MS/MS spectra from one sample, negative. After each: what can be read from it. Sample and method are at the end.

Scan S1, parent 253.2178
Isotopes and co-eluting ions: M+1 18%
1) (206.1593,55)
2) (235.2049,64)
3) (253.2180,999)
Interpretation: Ion formula C16H29O2-; adduct and structure open. This scan alone may not settle the call. tR 499 s.

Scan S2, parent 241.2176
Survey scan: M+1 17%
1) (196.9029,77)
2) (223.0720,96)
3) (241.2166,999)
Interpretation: Ion formula C15H29O2-; adduct and structure open. This scan alone may not settle the call. tR 502 s.

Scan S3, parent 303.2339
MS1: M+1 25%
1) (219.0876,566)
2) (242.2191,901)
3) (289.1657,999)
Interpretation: Best ion formula, uncertain: C20H31O2-. Some main peaks are unassigned, so the spectrum may be mixed. tR 506 s.

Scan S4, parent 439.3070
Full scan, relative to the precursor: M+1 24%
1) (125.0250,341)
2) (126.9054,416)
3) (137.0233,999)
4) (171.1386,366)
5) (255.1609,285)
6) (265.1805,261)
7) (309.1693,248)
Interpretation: Best ion formula, uncertain: C25H43O6-. tR 508 s.

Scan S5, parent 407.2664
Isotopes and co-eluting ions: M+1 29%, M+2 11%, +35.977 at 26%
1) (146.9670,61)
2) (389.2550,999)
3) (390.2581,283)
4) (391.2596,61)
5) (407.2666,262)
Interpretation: Best ion formula, uncertain: C20H39O8-. This scan alone may not settle the call. Confidence 0.80. tR 508 s.
Fragment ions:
389.2550 C20H37O7- (loss of H2O)
407.2666 C20H39O8- (precursor)

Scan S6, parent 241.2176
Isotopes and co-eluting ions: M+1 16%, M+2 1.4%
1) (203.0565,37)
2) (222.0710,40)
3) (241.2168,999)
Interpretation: Best ion formula, uncertain: C15H29O2-. tR 509 s.

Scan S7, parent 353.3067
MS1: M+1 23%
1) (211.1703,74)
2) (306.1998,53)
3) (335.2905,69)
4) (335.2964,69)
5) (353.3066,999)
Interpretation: C22H41O3-; most likely C22H42O3 as [M-H]-. No structure assigned. Likely class: Fatty Acyls. Confidence 0.98. tR 510 s.
Structure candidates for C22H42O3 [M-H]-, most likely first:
12-(3-octyloxiran-2-yl)dodecanoic acid, CCCCCCCCC1OC1CCCCCCCCCCCC(=O)O 21%
none of these 79%
Fragment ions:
211.1703 C13H23O2- (loss of C9H18O)
335.2964 C22H39O2- (loss of H2O)
353.3066 C22H41O3- (precursor)

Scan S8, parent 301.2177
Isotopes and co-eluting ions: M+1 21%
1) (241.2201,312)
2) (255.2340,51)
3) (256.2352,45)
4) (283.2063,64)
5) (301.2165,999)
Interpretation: Ion formula C20H29O2-; adduct and structure open. tR 512 s.

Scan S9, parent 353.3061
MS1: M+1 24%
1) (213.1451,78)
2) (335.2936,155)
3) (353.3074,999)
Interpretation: Ion formula C22H41O3-; adduct and structure open. This scan alone may not settle the call. tR 512 s.

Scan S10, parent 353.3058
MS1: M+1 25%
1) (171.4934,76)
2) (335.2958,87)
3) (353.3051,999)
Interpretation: Ion formula C22H41O3-; adduct and structure open. This scan alone may not settle the call. Confidence 0.96. tR 514 s.
Fragment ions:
335.2958 C22H39O2- (loss of H2O)
353.3051 C22H41O3- (precursor)

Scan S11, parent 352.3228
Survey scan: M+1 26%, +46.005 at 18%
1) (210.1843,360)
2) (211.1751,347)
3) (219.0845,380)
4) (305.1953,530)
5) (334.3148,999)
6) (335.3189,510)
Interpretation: Ion formula C22H42NO2-; adduct and structure open. This scan alone may not settle the call. tR 525 s.

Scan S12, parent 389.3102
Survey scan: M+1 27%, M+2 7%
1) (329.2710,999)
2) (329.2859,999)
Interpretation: Best ion formula, uncertain: C22H45O3S-. Another ion of the same compound would help confirm this. tR 527 s.

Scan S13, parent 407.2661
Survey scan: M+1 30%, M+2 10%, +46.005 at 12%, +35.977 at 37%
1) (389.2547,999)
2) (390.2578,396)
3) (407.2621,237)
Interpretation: Best ion formula, uncertain: C20H39O8-. This scan alone may not settle the call. Confidence 0.82. tR 527 s.
Fragment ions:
389.2547 C20H37O7- (loss of H2O)
407.2621 C20H39O8- (precursor)

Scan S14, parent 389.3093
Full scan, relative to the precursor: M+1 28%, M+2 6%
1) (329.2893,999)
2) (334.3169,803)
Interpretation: Best ion formula, uncertain: C22H45O3S-. Another ion of the same compound would help confirm this. Confidence 0.53. tR 530 s.
Fragment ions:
329.2893 C20H41OS- (loss of C2H4O2)

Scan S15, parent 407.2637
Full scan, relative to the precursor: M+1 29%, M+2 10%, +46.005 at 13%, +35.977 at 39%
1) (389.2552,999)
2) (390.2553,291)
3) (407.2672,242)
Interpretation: Best ion formula, uncertain: C20H39O8-. This scan alone may not settle the call. Confidence 0.79. tR 531 s.
Fragment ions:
389.2552 C20H37O7- (loss of H2O)
407.2672 C20H39O8- (precursor)

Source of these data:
Source: Asparagopsis taxiformis
Acquired on: Bruker timsTOF
Time: Summer
Sampling year: 2022
Material: gametophyte thalli
Sample: site: Shikmona; sample source: sample; temp: 29
Study: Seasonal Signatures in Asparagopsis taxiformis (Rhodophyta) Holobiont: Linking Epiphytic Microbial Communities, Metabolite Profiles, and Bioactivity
